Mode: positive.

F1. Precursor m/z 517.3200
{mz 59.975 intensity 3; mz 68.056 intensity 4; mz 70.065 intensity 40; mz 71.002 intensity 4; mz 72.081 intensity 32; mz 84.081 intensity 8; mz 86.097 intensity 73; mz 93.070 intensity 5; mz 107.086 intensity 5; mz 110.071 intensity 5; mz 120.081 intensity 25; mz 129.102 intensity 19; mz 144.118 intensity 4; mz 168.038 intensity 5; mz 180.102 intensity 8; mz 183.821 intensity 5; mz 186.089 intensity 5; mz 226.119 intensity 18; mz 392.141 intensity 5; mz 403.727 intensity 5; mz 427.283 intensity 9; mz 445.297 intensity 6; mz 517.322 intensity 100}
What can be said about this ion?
Low-mass fragments fit 120.081 C8H10N+, 107.086 C8H11+, 93.070 C7H9+, 86.097 C5H12N+, 84.081 C5H10N+, 72.081 C4H10N+, 70.065 C4H8N+. Possible markers: 120.081 (phenylalanine immonium), 86.097 (leucine or isoleucine immonium), 70.065 (proline immonium). Observed at 179 s.

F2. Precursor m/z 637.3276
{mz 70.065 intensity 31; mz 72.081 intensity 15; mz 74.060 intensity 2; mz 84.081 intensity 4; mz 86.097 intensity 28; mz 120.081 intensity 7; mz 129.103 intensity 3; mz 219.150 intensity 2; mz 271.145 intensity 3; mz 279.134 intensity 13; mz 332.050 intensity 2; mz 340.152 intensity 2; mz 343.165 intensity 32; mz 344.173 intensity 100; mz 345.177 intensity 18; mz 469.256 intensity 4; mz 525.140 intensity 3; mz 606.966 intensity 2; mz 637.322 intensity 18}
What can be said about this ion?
Low-mass fragments fit 120.081 C8H10N+, 86.097 C5H12N+, 72.081 C4H10N+, 70.065 C4H8N+. Possible markers: 86.097 (leucine or isoleucine immonium), 70.065 (proline immonium). Observed at 181 s.

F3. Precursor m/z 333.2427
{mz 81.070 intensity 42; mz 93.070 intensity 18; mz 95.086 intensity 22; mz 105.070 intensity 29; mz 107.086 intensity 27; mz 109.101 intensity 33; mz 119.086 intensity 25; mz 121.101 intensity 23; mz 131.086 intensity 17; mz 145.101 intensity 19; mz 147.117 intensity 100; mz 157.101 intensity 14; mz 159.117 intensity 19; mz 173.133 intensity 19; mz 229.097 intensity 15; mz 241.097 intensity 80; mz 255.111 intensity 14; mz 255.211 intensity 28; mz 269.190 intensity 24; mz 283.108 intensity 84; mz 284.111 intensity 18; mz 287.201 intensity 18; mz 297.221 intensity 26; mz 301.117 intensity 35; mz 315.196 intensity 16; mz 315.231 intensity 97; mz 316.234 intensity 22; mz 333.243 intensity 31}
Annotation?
C21H33O3+; most likely C21H32O3 as [M+H]+. No structure assigned. Estimated probability 0.76. Observed at 180 s.
Peak formulas, by exact mass: 333.243 precursor; 315.231 C21H31O2+ (H2O lost); 297.221 C21H29O+ (2 H2O lost); 287.201 C19H27O2+ (C2H6O lost); 269.190 C19H25O+ (C2H8O2 lost); 255.211 C19H27+ (C2H6O3 lost); 173.133 C13H17+; 159.117 C12H15+; 157.101 C12H13+; 147.117 C11H15+; 145.101 C11H13+; 131.086 C10H11+; 121.101 C9H13+; 119.086 C9H11+; 109.101 C8H13+; 107.086 C8H11+; 105.070 C8H9+; 95.086 C7H11+; 93.070 C7H9+; 81.070 C6H9+
Ranked candidates for C21H32O3 [M+H]+: Alfaxalone, CC(=O)C1CCC2C3CCC4CC(O)CCC4(C)C3C(=O)CC12C, p=0.08; CC(=O)C1=CC(O)C2C3CCC4CC(O)CCC4(C)C3CCC12C, p=0.07; CC12OCC34CCC5C(CCC6CC(O)CCC65C)C3(CCC14)O2, p=0.07; C=C1CC23CCC4C(C)(CC(=O)O)CCCC4(C)C2CCC1(O)C3, p=0.05; CC1(O)OCC23CCC4C(CC=C5CC(O)CCC54C)C2CCC13, p=0.05; something else, p=0.68

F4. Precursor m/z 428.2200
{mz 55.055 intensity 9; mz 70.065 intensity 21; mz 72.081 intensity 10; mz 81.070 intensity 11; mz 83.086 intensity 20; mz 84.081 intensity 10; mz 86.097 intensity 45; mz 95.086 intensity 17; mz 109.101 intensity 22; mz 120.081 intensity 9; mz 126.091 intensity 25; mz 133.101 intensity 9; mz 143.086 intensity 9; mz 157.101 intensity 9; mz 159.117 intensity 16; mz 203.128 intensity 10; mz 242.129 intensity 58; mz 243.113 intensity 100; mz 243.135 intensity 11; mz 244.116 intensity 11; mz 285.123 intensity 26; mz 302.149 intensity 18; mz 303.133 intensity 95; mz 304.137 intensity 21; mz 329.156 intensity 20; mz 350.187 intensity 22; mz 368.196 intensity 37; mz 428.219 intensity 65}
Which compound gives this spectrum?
Low-mass fragments fit 159.117 C12H15+, 157.101 C12H13+, 143.086 C11H11+, 133.101 C10H13+, 120.081 C8H10N+, 109.101 C8H13+, 95.086 C7H11+, 86.097 C5H12N+, 84.081 C5H10N+, 83.086 C6H11+, 81.070 C6H9+, 72.081 C4H10N+, 70.065 C4H8N+, 55.055 C4H7+. Possible markers: 86.097 (leucine or isoleucine immonium), 70.065 (proline immonium). Observed at 180 s.

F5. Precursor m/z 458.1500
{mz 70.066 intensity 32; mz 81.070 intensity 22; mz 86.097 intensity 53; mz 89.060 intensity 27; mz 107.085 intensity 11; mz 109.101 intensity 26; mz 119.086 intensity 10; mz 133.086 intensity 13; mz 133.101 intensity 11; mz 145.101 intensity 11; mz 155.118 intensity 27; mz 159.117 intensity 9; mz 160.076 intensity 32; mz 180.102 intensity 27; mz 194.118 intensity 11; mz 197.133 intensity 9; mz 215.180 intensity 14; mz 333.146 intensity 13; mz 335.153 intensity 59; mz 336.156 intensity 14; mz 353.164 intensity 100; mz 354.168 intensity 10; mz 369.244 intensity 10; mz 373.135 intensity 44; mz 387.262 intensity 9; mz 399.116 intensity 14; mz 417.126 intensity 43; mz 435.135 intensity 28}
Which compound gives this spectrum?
Low-mass fragments fit 159.117 C12H15+, 145.101 C11H13+, 133.101 C10H13+, 119.086 C9H11+, 109.101 C8H13+, 107.085 C8H11+, 89.060 C4H9O2+, 86.097 C5H12N+, 81.070 C6H9+, 70.066 C4H8N+. Possible markers: 89.060 (polyethylene glycol unit), 86.097 (leucine or isoleucine immonium), 70.066 (proline immonium). Observed at 186 s.

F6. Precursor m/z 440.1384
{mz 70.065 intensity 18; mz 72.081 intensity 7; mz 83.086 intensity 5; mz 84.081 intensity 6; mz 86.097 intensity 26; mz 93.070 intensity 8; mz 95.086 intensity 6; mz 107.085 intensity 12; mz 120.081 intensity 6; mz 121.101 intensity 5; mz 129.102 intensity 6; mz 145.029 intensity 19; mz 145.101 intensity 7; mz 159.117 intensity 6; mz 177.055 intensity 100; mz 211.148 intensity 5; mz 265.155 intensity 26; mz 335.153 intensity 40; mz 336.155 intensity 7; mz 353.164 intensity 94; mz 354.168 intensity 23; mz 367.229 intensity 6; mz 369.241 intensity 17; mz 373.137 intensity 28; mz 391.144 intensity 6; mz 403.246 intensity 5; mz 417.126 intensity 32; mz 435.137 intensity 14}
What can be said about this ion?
Low-mass fragments fit 159.117 C12H15+, 145.101 C11H13+, 121.101 C9H13+, 120.081 C8H10N+, 107.085 C8H11+, 95.086 C7H11+, 93.070 C7H9+, 86.097 C5H12N+, 84.081 C5H10N+, 83.086 C6H11+, 72.081 C4H10N+, 70.065 C4H8N+. Possible markers: 86.097 (leucine or isoleucine immonium), 70.065 (proline immonium). Observed at 186 s.

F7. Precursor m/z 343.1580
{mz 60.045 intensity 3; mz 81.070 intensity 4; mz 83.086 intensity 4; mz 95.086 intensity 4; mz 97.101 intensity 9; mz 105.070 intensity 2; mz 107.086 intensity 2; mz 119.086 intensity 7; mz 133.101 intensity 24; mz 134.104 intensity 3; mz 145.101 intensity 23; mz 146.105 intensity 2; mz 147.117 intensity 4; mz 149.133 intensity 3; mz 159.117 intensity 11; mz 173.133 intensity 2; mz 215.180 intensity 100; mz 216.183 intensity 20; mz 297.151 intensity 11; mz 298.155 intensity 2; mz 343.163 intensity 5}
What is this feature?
Mass differences fit CH2O2 to 297.151. Low-mass fragments fit 159.117 C12H15+, 145.101 C11H13+, 133.101 C10H13+, 119.086 C9H11+, 97.101 C7H13+. Observed at 185 s.

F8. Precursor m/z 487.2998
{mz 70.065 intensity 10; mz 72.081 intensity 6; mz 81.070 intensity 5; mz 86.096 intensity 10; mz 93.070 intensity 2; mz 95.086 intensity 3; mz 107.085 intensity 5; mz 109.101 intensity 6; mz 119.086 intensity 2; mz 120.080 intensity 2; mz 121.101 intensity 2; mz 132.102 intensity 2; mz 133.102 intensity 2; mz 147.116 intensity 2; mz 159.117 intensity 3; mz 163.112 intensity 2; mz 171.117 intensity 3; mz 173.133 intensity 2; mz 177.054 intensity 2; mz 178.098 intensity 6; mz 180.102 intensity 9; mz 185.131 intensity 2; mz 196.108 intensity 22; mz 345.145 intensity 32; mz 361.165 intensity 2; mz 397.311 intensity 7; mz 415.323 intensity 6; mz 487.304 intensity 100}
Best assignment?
Tentative composition C25H39N6O4+. A better scan would help confirm this. Estimated probability 0.81. Observed at 188 s.
Peak formulas, by exact mass: 487.304 precursor; 361.165 C16H21N6O4+; 345.145 C16H19N5O4+•; 196.108 C9H14N3O2+; 185.131 C14H17+; 180.102 C10H14NO2+; 178.098 C9H12N3O+; 177.054 C10H9O3+; 173.133 C13H17+; 171.117 C13H15+; 163.112 C11H15O+; 159.117 C12H15+; 147.116 C11H15+; 133.102 C10H13+; 132.102 C6H14NO2+; 121.101 C9H13+; 120.080 C8H10N+; 119.086 C9H11+; 109.101 C8H13+; 107.085 C8H11+; 95.086 C7H11+; 93.070 C7H9+; 86.096 C5H12N+; 81.070 C6H9+; 72.081 C4H10N+; 70.065 C4H8N+

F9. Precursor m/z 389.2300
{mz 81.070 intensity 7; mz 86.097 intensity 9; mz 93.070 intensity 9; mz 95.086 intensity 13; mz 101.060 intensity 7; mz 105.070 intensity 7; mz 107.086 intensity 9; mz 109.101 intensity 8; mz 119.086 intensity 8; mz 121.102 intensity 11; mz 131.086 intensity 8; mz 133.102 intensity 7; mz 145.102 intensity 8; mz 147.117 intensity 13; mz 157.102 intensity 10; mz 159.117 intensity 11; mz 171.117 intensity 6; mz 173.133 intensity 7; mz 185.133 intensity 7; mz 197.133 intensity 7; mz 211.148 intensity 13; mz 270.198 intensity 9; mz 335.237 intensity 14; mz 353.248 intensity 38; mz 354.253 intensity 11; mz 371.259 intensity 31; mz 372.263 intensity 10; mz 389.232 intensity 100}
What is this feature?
Low-mass fragments fit 173.133 C13H17+, 171.117 C13H15+, 159.117 C12H15+, 157.102 C12H13+, 147.117 C11H15+, 145.102 C11H13+, 133.102 C10H13+, 131.086 C10H11+, 121.102 C9H13+, 119.086 C9H11+, 109.101 C8H13+, 107.086 C8H11+, 105.070 C8H9+, 95.086 C7H11+, 93.070 C7H9+, 86.097 C5H12N+, 81.070 C6H9+. Possible markers: 86.097 (leucine or isoleucine immonium). Observed at 181 s.

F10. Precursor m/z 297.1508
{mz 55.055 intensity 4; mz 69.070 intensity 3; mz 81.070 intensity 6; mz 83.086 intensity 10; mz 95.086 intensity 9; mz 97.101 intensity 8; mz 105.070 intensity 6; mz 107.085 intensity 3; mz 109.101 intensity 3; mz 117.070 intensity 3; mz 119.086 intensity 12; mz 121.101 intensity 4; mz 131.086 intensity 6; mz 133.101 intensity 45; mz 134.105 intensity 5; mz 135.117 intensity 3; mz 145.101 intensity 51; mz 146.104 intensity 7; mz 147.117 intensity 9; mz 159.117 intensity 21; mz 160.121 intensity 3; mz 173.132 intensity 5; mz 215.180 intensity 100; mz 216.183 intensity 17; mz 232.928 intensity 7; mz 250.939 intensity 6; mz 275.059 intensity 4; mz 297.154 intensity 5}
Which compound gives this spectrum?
Low-mass fragments fit 159.117 C12H15+, 147.117 C11H15+, 145.101 C11H13+, 133.101 C10H13+, 131.086 C10H11+, 119.086 C9H11+, 105.070 C8H9+, 97.101 C7H13+, 95.086 C7H11+, 83.086 C6H11+, 81.070 C6H9+. Observed at 187 s.

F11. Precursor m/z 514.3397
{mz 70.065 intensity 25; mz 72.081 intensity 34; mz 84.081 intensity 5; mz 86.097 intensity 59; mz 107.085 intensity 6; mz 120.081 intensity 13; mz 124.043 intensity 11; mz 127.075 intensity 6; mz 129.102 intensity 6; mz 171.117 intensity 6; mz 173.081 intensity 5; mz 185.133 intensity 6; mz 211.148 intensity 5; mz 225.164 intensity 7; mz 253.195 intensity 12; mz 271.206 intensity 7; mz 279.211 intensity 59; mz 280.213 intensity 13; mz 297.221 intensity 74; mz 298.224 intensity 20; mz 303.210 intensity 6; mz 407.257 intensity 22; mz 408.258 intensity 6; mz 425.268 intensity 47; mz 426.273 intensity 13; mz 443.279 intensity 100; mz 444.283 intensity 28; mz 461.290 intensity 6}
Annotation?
Tentative composition C27H48NO8+. A better scan would help confirm this. Estimated probability 0.71. Observed at 181 s.
Peak formulas, by exact mass: 461.290 C27H41O6+ (2 H2O + NH3 lost); 443.279 C27H39O5+ (H9NO3 lost); 425.268 C27H37O4+ (H11NO4 lost); 279.211 C21H27+; 271.206 C19H27O+; 253.195 C19H25+; 225.164 C17H21+; 211.148 C16H19+; 185.133 C14H17+; 173.081 C8H13O4+; 171.117 C13H15+; 127.075 C7H11O2+; 107.085 C8H11+

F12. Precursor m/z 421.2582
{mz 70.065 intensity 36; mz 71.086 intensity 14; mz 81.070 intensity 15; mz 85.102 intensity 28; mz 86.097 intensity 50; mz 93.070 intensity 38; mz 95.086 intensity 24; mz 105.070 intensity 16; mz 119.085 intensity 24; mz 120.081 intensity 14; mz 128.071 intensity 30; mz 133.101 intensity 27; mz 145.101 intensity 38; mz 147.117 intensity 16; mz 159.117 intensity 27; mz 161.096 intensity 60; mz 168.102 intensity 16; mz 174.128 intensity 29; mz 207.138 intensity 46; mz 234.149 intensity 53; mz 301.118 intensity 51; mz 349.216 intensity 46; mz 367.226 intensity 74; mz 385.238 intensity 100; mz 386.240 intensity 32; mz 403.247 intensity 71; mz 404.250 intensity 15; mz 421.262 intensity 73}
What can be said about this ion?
Mass differences fit H2O to 403.247, 2 H2O to 385.238, 3 H2O to 367.226. Low-mass fragments fit 174.128 C12H16N+, 159.117 C12H15+, 147.117 C11H15+, 145.101 C11H13+, 133.101 C10H13+, 120.081 C8H10N+, 119.085 C9H11+, 105.070 C8H9+, 95.086 C7H11+, 93.070 C7H9+, 86.097 C5H12N+, 85.102 C6H13+, 81.070 C6H9+, 71.086 C5H11+, 70.065 C4H8N+. Possible markers: 86.097 (leucine or isoleucine immonium), 70.065 (proline immonium). Tentative formulas, best first: C25H33N4O2+, score 0.15. Observed at 182 s.

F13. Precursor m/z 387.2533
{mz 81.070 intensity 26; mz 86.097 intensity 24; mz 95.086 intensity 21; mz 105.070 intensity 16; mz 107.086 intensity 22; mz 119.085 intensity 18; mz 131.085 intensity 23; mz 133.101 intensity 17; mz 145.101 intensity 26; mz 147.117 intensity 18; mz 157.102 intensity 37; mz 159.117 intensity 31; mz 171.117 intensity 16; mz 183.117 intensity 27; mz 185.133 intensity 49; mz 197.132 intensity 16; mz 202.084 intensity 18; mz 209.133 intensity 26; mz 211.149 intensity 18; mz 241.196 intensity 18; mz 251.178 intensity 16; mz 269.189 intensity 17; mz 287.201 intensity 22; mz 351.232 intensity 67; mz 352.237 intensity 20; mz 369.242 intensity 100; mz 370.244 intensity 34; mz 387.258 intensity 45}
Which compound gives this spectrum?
Mass differences fit H2O to 369.242, 2 H2O to 351.232, C6H10O4 to 241.196. Low-mass fragments fit 171.117 C13H15+, 159.117 C12H15+, 157.102 C12H13+, 147.117 C11H15+, 145.101 C11H13+, 133.101 C10H13+, 131.085 C10H11+, 119.085 C9H11+, 107.086 C8H11+, 105.070 C8H9+, 95.086 C7H11+, 86.097 C5H12N+, 81.070 C6H9+. Possible markers: 86.097 (leucine or isoleucine immonium). Observed at 183 s.

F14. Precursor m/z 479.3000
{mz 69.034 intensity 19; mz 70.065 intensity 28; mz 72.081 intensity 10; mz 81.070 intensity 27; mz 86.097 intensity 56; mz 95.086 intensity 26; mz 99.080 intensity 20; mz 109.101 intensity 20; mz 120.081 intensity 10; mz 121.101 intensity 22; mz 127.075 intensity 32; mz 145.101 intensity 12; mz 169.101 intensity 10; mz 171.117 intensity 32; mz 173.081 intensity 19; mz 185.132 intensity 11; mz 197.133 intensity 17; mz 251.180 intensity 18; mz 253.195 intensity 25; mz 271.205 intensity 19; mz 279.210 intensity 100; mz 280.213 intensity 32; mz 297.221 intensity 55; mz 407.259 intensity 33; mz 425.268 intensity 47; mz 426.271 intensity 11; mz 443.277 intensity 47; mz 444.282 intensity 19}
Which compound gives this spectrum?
Mass differences fit 2 H2O to 443.277, 3 H2O to 425.268. Low-mass fragments fit 171.117 C13H15+, 169.101 C13H13+, 145.101 C11H13+, 121.101 C9H13+, 120.081 C8H10N+, 109.101 C8H13+, 95.086 C7H11+, 86.097 C5H12N+, 81.070 C6H9+, 72.081 C4H10N+, 70.065 C4H8N+. Possible markers: 86.097 (leucine or isoleucine immonium), 70.065 (proline immonium). Observed at 182 s.

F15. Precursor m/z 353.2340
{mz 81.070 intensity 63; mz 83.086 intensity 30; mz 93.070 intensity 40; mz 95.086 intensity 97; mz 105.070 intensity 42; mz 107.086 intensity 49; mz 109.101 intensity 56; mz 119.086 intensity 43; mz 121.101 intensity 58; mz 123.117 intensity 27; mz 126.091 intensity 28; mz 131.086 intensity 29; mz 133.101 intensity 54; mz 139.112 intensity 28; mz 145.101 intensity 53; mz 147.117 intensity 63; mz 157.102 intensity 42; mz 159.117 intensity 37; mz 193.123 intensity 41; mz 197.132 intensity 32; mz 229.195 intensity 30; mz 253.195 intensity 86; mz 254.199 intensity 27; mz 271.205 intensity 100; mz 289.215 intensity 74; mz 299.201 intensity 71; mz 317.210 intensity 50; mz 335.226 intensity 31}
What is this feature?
Low-mass fragments fit 159.117 C12H15+, 147.117 C11H15+, 145.101 C11H13+, 133.101 C10H13+, 131.086 C10H11+, 123.117 C9H15+, 121.101 C9H13+, 119.086 C9H11+, 109.101 C8H13+, 107.086 C8H11+, 105.070 C8H9+, 95.086 C7H11+, 93.070 C7H9+, 83.086 C6H11+, 81.070 C6H9+. Tentative formulas, best first: C21H29N4O+, score 0.21. Observed at 180 s.

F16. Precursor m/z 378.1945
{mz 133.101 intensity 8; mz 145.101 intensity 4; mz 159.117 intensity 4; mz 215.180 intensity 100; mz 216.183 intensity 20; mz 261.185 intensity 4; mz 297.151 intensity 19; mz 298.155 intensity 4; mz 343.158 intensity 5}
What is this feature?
Low-mass fragments fit 133.101 C10H13+. Tentative formulas, best first: C20H29ClN3O2+, score 0.13. Observed at 186 s.

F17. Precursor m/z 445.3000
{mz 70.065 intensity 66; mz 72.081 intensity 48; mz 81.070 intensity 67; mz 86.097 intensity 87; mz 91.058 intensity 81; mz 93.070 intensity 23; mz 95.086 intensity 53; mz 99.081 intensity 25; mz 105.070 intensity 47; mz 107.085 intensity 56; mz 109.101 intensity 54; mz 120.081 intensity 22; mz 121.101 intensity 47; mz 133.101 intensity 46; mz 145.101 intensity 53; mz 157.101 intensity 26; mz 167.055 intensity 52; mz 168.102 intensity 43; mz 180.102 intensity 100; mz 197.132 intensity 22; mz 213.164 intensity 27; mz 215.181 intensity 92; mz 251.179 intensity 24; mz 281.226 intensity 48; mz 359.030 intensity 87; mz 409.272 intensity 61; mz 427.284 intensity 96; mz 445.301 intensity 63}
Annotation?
Low-mass fragments fit 157.101 C12H13+, 145.101 C11H13+, 133.101 C10H13+, 121.101 C9H13+, 120.081 C8H10N+, 109.101 C8H13+, 107.085 C8H11+, 105.070 C8H9+, 95.086 C7H11+, 93.070 C7H9+, 86.097 C5H12N+, 81.070 C6H9+, 72.081 C4H10N+, 70.065 C4H8N+. Possible markers: 120.081 (phenylalanine immonium), 86.097 (leucine or isoleucine immonium), 70.065 (proline immonium). Observed at 184 s.

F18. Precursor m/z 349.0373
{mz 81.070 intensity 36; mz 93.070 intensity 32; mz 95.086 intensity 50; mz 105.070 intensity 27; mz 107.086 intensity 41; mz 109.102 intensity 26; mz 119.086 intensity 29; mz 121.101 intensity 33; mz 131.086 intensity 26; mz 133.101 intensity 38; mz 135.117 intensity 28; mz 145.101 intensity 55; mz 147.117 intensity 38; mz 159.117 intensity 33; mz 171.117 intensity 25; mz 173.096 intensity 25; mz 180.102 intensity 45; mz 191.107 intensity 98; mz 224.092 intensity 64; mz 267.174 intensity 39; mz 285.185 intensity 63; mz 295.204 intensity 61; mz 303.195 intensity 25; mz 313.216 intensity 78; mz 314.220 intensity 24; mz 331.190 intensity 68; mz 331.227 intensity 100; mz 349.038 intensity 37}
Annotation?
Tentative composition C12H14KN4O4S+. A better scan would help confirm this. Observed at 187 s.

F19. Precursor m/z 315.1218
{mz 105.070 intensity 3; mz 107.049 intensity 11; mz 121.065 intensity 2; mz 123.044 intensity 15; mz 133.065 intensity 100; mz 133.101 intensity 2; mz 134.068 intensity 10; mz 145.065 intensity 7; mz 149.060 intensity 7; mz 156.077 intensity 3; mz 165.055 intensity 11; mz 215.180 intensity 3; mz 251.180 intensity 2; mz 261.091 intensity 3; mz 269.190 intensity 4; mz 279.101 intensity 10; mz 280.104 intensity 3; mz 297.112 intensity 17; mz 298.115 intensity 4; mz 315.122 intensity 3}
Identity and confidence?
[M+H]+ of C18H18O5; a weak lead is 6-Hydroxyenterolactone, O=C1OCC(Cc2cccc(O)c2)C1Cc1cc(O)ccc1O or something close to it. Class: Furanoid lignans. Estimated probability 0.52. Observed at 185 s.
Peak formulas, by exact mass: 315.122 precursor; 297.112 C18H17O4+ (H2O lost); 279.101 C18H15O3+ (2 H2O lost); 165.055 C9H9O3+; 149.060 C9H9O2+; 145.065 C10H9O+; 133.065 C9H9O+; 123.044 C7H7O2+; 107.049 C7H7O+
Ranked candidates for C18H18O5 [M+H]+: 5-Hydroxyenterolactone, O=C1OCC(Cc2cccc(O)c2)C1Cc1cc(O)cc(O)c1, p=0.26; 4'-Hydroxyenterolactone, O=C1OCC(Cc2ccc(O)c(O)c2)C1Cc1cccc(O)c1, p=0.10; 4-Hydroxyenterolactone, O=C1OCC(Cc2cccc(O)c2)C1Cc1ccc(O)c(O)c1, p=0.08; 6'-Hydroxyenterolactone, O=C1OCC(Cc2cc(O)ccc2O)C1Cc1cccc(O)c1, p=0.04; 6-Hydroxyenterolactone, O=C1OCC(Cc2cccc(O)c2)C1Cc1cc(O)ccc1O, p=0.04; something else, p=0.48

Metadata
Sample origin: Rattus norvegicus
MS platform: Q Exactive
Material: feces
Project: ONR RatStudy
Repository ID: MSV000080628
